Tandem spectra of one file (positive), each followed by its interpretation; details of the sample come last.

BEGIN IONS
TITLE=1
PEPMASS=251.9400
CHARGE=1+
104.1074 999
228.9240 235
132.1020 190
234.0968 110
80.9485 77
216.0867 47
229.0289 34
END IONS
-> Unknown. Observed at 0.6 min.

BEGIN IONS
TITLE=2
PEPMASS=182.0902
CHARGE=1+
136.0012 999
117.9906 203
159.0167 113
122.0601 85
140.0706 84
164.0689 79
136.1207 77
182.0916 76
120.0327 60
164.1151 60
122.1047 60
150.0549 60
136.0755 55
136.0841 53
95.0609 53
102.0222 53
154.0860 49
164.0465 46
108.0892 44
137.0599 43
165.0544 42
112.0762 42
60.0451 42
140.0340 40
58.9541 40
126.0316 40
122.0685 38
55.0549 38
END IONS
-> No confident match or formula. Observed at 0.6 min.

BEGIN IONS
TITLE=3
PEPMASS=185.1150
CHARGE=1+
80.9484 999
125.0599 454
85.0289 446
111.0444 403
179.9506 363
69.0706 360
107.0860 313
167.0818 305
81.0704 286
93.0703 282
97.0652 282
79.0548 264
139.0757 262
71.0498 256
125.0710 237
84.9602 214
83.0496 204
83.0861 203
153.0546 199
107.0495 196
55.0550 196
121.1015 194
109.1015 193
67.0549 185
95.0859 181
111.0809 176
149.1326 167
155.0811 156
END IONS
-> Fragments with one fitting formula: 139.0757 C8H11O2+, 125.0710 C6H9N2O+, 125.0599 C7H9O2+, 111.0809 C7H11O+, 111.0444 C6H7O2+. Observed at 0.6 min.

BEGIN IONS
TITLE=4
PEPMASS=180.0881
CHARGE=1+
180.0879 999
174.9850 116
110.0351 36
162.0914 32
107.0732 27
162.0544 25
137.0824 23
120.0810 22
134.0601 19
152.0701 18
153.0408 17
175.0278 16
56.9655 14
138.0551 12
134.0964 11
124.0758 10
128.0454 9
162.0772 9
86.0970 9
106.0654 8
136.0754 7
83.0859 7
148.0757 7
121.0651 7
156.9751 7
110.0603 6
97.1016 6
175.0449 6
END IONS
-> Ion formula probably C7H10N5O+. This spectrum alone may not be enough to confirm it. Observed at 1.2 min.

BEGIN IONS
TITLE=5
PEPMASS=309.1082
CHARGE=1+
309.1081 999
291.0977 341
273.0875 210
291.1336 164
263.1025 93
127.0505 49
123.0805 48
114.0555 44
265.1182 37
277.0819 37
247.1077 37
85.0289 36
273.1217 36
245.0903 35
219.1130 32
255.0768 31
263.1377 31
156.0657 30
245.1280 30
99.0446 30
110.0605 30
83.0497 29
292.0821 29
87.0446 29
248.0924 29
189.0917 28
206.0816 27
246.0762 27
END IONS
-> C14H17N2O6+; most likely C14H16N2O6 as [M+H]+. No structure assigned. (p = 0.79). Observed at 1.6 min.
Peak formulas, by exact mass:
  83.0497 = C5H7O+
  85.0289 = C4H5O2+
  87.0446 = C4H7O2+
  99.0446 = C5H7O2+
  110.0605 = C6H8NO+
  114.0555 = C5H8NO2+
  123.0805 = C8H11O+
  127.0505 = C5H7N2O2+
  156.0657 = C7H10NO3+
  189.0917 = C12H13O2+
  206.0816 = C11H12NO3+
  219.1130 = C12H15N2O2+
  245.0903 = C10H15NO6+•
  246.0762 = C13H12NO4+
  247.1077 = C13H15N2O3+
  248.0924 = C13H14NO4+
  255.0768 = C14H11N2O3+
  263.1025 = C13H15N2O4+
  265.1182 = C13H17N2O4+
  273.0875 = C14H13N2O4+
  277.0819 = C13H13N2O5+
  291.0977 = C14H15N2O5+
  292.0821 = C14H14NO6+
  309.1081 = precursor

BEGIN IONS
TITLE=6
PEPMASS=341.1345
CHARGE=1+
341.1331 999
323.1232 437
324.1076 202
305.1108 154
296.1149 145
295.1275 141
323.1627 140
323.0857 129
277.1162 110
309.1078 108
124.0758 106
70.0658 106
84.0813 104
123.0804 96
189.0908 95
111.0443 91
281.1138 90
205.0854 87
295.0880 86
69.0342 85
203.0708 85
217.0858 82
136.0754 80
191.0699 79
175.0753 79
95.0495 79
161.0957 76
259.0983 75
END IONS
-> Losses from the precursor: CH3NO to 296.1149, C2H4O2 to 281.1138. Fragments with one fitting formula: 124.0758 C7H10NO+, 123.0804 C8H11O+, 111.0443 C6H7O2+, 95.0495 C6H7O+, 84.0813 C5H10N+. Observed at 2.4 min.

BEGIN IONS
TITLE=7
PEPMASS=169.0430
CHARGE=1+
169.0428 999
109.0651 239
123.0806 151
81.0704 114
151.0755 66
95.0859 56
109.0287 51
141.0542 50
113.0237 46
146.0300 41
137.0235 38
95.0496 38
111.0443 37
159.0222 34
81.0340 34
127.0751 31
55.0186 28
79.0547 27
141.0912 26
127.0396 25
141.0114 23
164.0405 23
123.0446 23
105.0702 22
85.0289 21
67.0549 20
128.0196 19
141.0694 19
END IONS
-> Fragments with one fitting formula: 109.0651 C7H9O+, 105.0702 C8H9+, 95.0496 C6H7O+, 81.0704 C6H9+, 81.0340 C5H5O+, 79.0547 C6H7+, 67.0549 C5H7+. Observed at 3.1 min.

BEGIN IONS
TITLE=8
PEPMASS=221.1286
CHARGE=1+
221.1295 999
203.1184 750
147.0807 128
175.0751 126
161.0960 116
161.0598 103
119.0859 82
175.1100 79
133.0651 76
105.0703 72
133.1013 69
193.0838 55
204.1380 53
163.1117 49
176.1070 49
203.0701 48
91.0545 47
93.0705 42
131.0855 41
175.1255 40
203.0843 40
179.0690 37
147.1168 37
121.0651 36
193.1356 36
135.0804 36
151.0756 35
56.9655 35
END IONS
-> C12H17N2O2+; most likely C12H16N2O2 as [M+H]+. No structure assigned. (p = 0.83). Observed at 3.2 min.
Peak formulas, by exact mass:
  91.0545 = C7H7+
  93.0705 = C7H9+
  105.0703 = C8H9+
  119.0859 = C9H11+
  121.0651 = C8H9O+
  131.0855 = C10H11+
  133.0651 = C9H9O+
  133.1013 = C10H13+
  135.0804 = C9H11O+
  147.0807 = C10H11O+
  147.1168 = C11H15+
  151.0756 = C9H11O2+
  161.0598 = C10H9O2+
  161.0960 = C11H13O+
  163.1117 = C11H15O+
  175.0751 = C11H11O2+
  176.1070 = C11H14NO+
  203.1184 = C12H15N2O+
  221.1295 = precursor

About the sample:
Source given for the study: environmental samples
Method: laboratory 7
Material: algae extract 5% in marine DOM
Extract: PPL solid-phase extraction
Data set: DOM LC-MS/MS Interlab Comparison 2020 COMPILED Dataset
